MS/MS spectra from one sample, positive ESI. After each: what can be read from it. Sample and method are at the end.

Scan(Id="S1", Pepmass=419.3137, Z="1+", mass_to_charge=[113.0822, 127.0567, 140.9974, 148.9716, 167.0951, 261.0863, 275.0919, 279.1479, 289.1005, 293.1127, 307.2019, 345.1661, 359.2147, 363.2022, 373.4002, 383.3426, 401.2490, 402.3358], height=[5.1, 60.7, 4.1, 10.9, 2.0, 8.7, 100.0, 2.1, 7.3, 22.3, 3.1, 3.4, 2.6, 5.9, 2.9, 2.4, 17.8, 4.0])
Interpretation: Ion formula C26H43O4+; adduct and structure open. This scan alone may not settle the call. Much of the strong signal is not assigned to this ion. Eluted at 4668 s.

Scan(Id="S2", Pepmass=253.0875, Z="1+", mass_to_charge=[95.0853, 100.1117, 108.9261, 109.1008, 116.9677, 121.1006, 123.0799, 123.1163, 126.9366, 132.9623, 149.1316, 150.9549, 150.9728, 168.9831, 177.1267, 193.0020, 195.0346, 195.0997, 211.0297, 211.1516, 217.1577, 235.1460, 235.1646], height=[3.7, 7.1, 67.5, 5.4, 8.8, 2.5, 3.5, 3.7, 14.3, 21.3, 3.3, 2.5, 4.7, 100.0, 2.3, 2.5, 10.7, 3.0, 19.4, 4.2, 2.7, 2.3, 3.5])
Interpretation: By mass alone: 109.1008 C8H13+. Formula: undetermined. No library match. Eluted at 4670 s.

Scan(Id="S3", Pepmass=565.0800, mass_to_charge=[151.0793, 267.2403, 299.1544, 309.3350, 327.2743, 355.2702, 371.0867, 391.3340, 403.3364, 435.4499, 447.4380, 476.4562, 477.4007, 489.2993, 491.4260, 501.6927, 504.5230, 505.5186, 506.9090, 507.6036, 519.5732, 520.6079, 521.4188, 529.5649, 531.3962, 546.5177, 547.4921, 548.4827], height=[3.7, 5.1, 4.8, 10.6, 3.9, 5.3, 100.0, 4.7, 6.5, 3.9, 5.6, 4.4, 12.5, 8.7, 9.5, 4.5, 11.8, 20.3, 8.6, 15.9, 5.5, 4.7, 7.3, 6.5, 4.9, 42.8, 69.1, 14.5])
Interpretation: Tentative composition C16H27N2O16P2+. Eluted at 4686 s.

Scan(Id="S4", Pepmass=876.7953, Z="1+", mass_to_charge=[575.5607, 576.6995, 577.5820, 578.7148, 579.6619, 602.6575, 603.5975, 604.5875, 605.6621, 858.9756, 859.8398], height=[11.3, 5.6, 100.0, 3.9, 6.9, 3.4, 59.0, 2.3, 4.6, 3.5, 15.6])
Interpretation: Ion formula C55H106NO6+; adduct and structure open. This scan alone may not settle the call. Eluted at 4687 s.

Scan(Id="S5", Pepmass=399.2491, Z="1+", mass_to_charge=[95.0850, 98.9837, 100.1116, 101.0591, 101.0957, 101.1156, 109.1008, 111.0436, 123.0412, 124.9992, 129.0539, 143.0097, 181.0819, 183.0614, 193.0810, 195.0970, 199.0718, 207.0986, 213.0533, 243.0969, 255.1215, 267.1184, 296.2970, 299.1607, 325.1594, 343.0721, 353.3183, 381.3142], height=[5.2, 19.8, 7.6, 9.2, 18.5, 2.9, 3.4, 19.7, 5.4, 7.8, 8.5, 28.3, 3.1, 3.2, 2.9, 4.0, 100.0, 3.5, 5.6, 4.7, 3.4, 10.2, 3.9, 11.1, 3.8, 2.9, 3.3, 7.7], label=["C7H11+", "H4O4P+", "", "C5H9O2+", "C6H13O+", "", "", "C6H7O2+", "", "C2H6O4P+", "C6H9O3+", "C2H8O5P+", "", "", "", "", "C6H16O5P+", "", "", "", "", "", "", "C12H28O6P+", "", "", "", ""])
Interpretation: Likely Tri(butoxyethyl)phosphate, CCCCOCCOP(=O)(OCCOCCCC)OCCOCCCC or a close isomer (C18H39O7P, [M+H]+). Eluted at 4687 s.
Possible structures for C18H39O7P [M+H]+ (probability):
Tri(butoxyethyl)phosphate, CCCCOCCOP(=O)(OCCOCCCC)OCCOCCCC (0.41)
not listed (0.59)

Scan(Id="S6", Pepmass=546.4486, Z="1+", mass_to_charge=[447.3611, 448.4686, 528.4316, 529.3683], height=[100.0, 2.3, 3.1, 18.6], label=["C32H47O+", "", "", ""])
Interpretation: Tentative composition C34H60NO4+. Eluted at 4692 s.

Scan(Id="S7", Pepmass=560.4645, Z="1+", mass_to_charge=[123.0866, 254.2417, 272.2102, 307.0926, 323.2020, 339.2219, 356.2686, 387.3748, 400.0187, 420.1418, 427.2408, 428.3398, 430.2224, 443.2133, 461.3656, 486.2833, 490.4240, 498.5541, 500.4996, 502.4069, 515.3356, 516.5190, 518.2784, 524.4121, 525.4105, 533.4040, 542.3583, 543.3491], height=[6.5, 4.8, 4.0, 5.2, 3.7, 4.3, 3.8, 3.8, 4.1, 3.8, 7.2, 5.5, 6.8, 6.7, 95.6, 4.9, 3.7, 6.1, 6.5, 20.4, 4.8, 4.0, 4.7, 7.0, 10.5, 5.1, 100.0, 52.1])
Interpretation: Tentative composition C35H62NO4+. This scan alone may not settle the call. Eluted at 4695 s.

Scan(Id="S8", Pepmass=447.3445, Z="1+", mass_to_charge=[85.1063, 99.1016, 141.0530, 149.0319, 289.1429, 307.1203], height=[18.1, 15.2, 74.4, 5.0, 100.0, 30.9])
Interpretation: Tentative composition C28H47O4+. This scan alone may not settle the call. Much of the strong signal is not assigned to this ion. Eluted at 4699 s.

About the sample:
Source: Mus musculus
Acquired on: LTQ Orbitrap Velos
Method: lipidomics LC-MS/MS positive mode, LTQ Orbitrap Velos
Material: lung
Treatment: mock infection (PBS)
Time: 1 days
Data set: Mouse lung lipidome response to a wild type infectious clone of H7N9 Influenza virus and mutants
